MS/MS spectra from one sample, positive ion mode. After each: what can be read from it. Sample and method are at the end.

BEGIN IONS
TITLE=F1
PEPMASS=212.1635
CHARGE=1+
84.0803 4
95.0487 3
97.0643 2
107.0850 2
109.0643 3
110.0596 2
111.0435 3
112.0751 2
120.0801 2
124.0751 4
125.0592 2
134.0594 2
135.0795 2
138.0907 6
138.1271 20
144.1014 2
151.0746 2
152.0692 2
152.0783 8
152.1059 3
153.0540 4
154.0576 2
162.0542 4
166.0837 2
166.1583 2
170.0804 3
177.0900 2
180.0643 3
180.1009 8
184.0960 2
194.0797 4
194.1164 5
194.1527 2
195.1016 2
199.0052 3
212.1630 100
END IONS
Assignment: Likely formula C12H21NO2 ([M+H]+, ion C12H22NO2+). Observed at 184 s.

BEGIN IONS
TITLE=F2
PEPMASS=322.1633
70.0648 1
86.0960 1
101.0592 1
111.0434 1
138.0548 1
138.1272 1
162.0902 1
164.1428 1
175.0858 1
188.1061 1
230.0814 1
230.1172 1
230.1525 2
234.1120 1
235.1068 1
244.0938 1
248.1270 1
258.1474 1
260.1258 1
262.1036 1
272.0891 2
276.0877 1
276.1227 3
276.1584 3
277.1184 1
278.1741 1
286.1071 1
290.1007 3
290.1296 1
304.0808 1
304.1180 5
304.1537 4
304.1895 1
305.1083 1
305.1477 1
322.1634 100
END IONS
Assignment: Likely formula C17H23NO5 ([M+H]+, ion C17H24NO5+). Observed at 186 s.

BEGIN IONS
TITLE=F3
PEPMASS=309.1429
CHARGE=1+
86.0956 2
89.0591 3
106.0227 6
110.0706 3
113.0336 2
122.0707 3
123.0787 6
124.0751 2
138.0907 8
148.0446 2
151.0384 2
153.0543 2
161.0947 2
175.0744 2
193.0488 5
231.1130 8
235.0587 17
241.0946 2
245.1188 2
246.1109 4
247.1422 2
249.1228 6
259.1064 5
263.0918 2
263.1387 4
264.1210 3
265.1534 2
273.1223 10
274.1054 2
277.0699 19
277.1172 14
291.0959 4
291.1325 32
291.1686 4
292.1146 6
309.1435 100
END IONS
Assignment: Ion formula C15H21N2O5+; adduct and structure open. A better scan would help confirm this. (p = 0.97). Observed at 187 s.
Assigned peaks: 86.0956 C5H12N+; 89.0591 C4H9O2+; 113.0336 C4H5N2O2+ (loss of C11H16O3); 124.0751 C7H10NO+ (loss of C8H11NO4); 138.0907 C8H12NO+ (loss of C7H9NO4); 151.0384 C8H7O3+ (loss of C7H14N2O2); 153.0543 C8H9O3+ (loss of C7H12N2O2); 161.0947 C11H13O+ (loss of C4H8N2O4); 175.0744 C11H11O2+ (loss of C4H10N2O3); 193.0488 C10H9O4+ (loss of C5H12N2O); 235.0587 C12H11O5+ (loss of C3H10N2); 246.1109 C14H16NO3+ (loss of CH5NO2); 247.1422 C14H19N2O2+ (loss of CH2O3); 249.1228 C13H17N2O3+ (loss of C2H4O2); 259.1064 C14H15N2O3+ (loss of CH6O2); 264.1210 C14H18NO4+ (loss of CH3NO); 265.1534 C14H21N2O3+ (loss of CO2); 273.1223 C15H17N2O3+ (loss of 2 H2O); 274.1054 C15H16NO4+ (loss of H2O + NH3); 277.1172 C14H17N2O4+ (loss of CH4O); 291.1325 C15H19N2O4+ (loss of H2O); 309.1435 C15H21N2O5+ precursor

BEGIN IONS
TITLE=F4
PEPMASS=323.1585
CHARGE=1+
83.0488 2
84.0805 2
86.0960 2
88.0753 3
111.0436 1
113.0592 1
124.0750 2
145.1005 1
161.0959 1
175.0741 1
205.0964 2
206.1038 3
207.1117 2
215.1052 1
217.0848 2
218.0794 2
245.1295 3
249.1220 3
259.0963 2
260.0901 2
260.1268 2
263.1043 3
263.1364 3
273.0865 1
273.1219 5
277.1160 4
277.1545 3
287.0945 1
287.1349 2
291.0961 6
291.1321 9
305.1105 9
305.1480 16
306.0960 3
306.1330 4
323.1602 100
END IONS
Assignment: Ion formula probably C16H23N2O5+. (p = 0.81). Observed at 188 s.
Assigned peaks: 83.0488 C5H7O+; 84.0805 C5H10N+; 86.0960 C5H12N+; 88.0753 C4H10NO+; 111.0436 C6H7O2+; 113.0592 C6H9O2+; 124.0750 C7H10NO+ (loss of C9H13NO4); 145.1005 C11H13+ (loss of C5H10N2O5); 161.0959 C11H13O+ (loss of C5H10N2O4); 175.0741 C11H11O2+ (loss of C5H12N2O3); 205.0964 C11H13N2O2+ (loss of C5H10O3); 206.1038 C11H14N2O2+•; 207.1117 C11H15N2O2+ (loss of C5H8O3); 215.1052 C14H15O2+ (loss of C2H8N2O3); 217.0848 C13H13O3+ (loss of C3H10N2O2); 218.0794 C12H12NO3+ (loss of C4H11NO2); 249.1220 C13H17N2O3+ (loss of C3H6O2); 260.0901 C14H14NO4+ (loss of C2H9NO); 260.1268 C15H18NO3+ (loss of CH5NO2); 273.1219 C15H17N2O3+ (loss of CH6O2); 277.1160 C14H17N2O4+ (loss of C2H6O); 291.1321 C15H19N2O4+ (loss of CH4O); 305.1480 C16H21N2O4+ (loss of H2O); 323.1602 C16H23N2O5+ precursor

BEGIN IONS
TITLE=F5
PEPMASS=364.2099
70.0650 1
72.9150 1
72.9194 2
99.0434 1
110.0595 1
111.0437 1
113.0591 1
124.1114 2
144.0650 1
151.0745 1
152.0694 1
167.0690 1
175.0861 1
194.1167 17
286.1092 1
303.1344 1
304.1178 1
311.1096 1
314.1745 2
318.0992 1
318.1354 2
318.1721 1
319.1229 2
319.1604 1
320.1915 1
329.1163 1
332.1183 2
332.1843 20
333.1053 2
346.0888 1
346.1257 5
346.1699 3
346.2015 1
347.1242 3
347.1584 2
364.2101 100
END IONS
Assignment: Likely formula C20H29NO5 ([M+H]+, ion C20H30NO5+). (p = 0.80). Observed at 188 s.
Assigned peaks: 99.0434 C5H7O2+; 110.0595 C6H8NO+; 113.0591 C6H9O2+; 124.1114 C8H14N+; 194.1167 C11H16NO2+ (loss of C9H14O3); 332.1843 C19H26NO4+ (loss of CH4O); 364.2101 C20H30NO5+ precursor

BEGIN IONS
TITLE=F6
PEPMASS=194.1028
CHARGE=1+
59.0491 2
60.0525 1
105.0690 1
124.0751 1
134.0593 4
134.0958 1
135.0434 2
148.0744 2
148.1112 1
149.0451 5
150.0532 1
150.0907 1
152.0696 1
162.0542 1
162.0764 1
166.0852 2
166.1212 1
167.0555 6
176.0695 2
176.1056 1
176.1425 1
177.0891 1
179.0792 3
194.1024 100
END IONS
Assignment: Ion formula probably C8H12N5O+. Observed at 189 s.

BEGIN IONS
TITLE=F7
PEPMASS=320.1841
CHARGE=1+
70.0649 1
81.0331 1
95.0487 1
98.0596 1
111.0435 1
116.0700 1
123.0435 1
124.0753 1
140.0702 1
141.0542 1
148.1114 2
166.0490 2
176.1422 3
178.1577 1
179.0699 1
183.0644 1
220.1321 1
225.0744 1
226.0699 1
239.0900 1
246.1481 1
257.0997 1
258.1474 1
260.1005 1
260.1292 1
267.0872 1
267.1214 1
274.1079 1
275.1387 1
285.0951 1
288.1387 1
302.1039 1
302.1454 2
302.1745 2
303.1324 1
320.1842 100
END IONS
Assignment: Ion formula probably C18H26NO4+. (p = 0.87). Observed at 189 s.
Assigned peaks: 70.0649 C4H8N+; 81.0331 C5H5O+; 95.0487 C6H7O+; 98.0596 C5H8NO+; 111.0435 C6H7O2+; 116.0700 C5H10NO2+; 123.0435 C7H7O2+ (loss of C11H19NO2); 124.0753 C7H10NO+ (loss of C11H16O3); 140.0702 C7H10NO2+ (loss of C11H16O2); 141.0542 C7H9O3+ (loss of C11H17NO); 148.1114 C10H14N+ (loss of C8H12O4); 166.0490 C8H8NO3+ (loss of C10H18O); 176.1422 C12H18N+ (loss of C6H8O4); 178.1577 C12H20N+ (loss of C6H6O4); 179.0699 C10H11O3+ (loss of C8H15NO); 183.0644 C9H11O4+ (loss of C9H15N); 220.1321 C13H18NO2+ (loss of C5H8O2); 246.1481 C15H20NO2+ (loss of C3H6O2); 258.1474 C16H20NO2+ (loss of C2H6O2); 320.1842 C18H26NO4+ precursor

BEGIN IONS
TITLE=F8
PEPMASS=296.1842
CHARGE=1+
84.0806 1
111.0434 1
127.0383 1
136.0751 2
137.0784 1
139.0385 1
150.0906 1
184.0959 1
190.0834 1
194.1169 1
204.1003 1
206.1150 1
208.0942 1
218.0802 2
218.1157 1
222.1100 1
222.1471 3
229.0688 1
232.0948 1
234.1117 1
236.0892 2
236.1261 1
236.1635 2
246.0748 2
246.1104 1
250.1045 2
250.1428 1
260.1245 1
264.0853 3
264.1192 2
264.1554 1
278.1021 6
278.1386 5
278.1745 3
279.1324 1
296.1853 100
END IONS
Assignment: Ion formula probably C16H26NO4+. Observed at 190 s.

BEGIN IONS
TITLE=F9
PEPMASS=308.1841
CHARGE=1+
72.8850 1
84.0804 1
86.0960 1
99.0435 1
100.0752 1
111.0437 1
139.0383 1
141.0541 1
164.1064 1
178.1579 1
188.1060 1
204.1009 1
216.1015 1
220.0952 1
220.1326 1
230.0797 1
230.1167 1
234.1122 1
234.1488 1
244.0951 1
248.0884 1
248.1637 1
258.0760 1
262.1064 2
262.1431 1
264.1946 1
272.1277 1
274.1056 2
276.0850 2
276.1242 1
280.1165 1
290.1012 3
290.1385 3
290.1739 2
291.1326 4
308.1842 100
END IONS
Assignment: Ion formula probably C17H26NO4+. Observed at 191 s.

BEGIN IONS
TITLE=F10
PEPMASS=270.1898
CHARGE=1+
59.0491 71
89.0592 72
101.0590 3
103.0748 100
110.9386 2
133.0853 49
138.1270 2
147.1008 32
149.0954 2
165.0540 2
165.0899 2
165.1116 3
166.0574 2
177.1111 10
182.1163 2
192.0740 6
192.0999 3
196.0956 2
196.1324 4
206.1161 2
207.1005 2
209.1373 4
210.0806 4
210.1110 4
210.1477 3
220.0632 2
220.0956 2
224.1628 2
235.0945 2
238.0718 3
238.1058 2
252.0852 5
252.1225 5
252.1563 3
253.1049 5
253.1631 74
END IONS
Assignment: [M+NH4]+ of C11H24O6; best candidate, uncertain: 2,5,8,11,14-Pentaoxahexadecan-16-ol, COCCOCCOCCOCCOCCO. (p = 0.64). Observed at 191 s.
Assigned peaks: 59.0491 C3H7O+; 89.0592 C4H9O2+ (loss of C7H19NO4); 103.0748 C5H11O2+ (loss of C6H17NO4); 133.0853 C6H13O3+ (loss of C5H15NO3); 147.1008 C7H15O3+ (loss of C4H13NO3); 177.1111 C8H17O4+ (loss of C3H11NO2); 253.1631 C11H25O6+ (loss of NH3)
Ranked candidates for C11H24O6 [M+NH4]+: 2,5,8,11,14-Pentaoxahexadecan-16-ol, COCCOCCOCCOCCOCCO (64%); none of these (36%)

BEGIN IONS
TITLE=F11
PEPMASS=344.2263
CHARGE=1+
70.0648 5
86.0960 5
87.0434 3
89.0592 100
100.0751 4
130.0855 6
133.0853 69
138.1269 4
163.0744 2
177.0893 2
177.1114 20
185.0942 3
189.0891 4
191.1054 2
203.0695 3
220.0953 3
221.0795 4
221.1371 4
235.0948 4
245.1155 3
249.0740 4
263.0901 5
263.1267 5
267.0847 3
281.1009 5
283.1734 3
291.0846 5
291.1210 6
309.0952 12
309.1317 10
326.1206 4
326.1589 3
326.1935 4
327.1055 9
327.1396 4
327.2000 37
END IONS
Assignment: [M+NH4]+ of C14H30O8; probably heptaethylene glycol, OCCOCCOCCOCCOCCOCCOCCO or a near isomer. (p = 0.88). Observed at 191 s.
Assigned peaks: 89.0592 C4H9O2+; 133.0853 C6H13O3+; 177.1114 C8H17O4+ (loss of C6H17NO4); 327.2000 C14H31O8+ (loss of NH3)
Ranked candidates for C14H30O8 [M+NH4]+: heptaethylene glycol, OCCOCCOCCOCCOCCOCCOCCO (14%); none of these (86%)

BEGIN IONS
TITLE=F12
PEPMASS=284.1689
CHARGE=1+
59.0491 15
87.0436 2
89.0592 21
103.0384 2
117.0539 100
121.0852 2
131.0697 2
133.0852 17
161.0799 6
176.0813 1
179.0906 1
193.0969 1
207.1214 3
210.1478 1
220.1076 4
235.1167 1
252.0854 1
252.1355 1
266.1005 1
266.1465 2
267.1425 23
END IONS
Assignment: [M+NH4]+ of C11H22O7; best candidate, uncertain: COC(=O)COCCOCCOCCOCCO. (p = 0.69). Observed at 191 s.
Assigned peaks: 59.0491 C3H7O+; 89.0592 C4H9O2+ (loss of C7H17NO5); 117.0539 C5H9O3+ (loss of C6H17NO4); 133.0852 C6H13O3+ (loss of C5H13NO4); 267.1425 C11H23O7+ (loss of NH3)
Ranked candidates for C11H22O7 [M+NH4]+: COC(=O)COCCOCCOCCOCCO (69%); none of these (31%)

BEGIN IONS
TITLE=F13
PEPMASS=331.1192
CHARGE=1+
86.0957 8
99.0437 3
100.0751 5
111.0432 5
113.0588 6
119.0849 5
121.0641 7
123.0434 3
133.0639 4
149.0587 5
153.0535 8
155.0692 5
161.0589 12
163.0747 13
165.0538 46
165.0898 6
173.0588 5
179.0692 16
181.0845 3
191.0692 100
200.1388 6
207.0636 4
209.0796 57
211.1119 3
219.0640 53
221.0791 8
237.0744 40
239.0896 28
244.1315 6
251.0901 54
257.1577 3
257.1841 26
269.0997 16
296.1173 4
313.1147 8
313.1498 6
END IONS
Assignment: Reads as calcium adduct ion (CaC17H23O4+). (p = 0.51). Observed at 192 s.

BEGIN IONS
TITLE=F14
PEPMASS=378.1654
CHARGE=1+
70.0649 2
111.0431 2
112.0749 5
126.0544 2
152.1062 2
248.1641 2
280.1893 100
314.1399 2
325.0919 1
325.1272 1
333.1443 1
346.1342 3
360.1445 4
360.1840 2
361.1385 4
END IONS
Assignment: Neutral losses: H3PO4 to 280.1893. Tentative formulas, best first: C17H29ClNO6+ 0.09. Observed at 193 s.

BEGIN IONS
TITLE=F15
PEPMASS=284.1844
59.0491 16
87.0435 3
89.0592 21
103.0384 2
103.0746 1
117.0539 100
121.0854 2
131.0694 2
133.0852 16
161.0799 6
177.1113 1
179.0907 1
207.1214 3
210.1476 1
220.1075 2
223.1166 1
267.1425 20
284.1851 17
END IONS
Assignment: Ion formula probably C15H26NO4+. (p = 0.70). Observed at 194 s.
Assigned peaks: 59.0491 C3H7O+; 117.0539 C5H9O3+ (loss of C10H17NO); 161.0799 C7H13O4+ (loss of C8H13N); 284.1851 C15H26NO4+ precursor

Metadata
Source given for the study: environmental samples
Extract: PPL solid-phase extraction
Method: laboratory 30
Material: algae extract 5% in marine DOM
Study: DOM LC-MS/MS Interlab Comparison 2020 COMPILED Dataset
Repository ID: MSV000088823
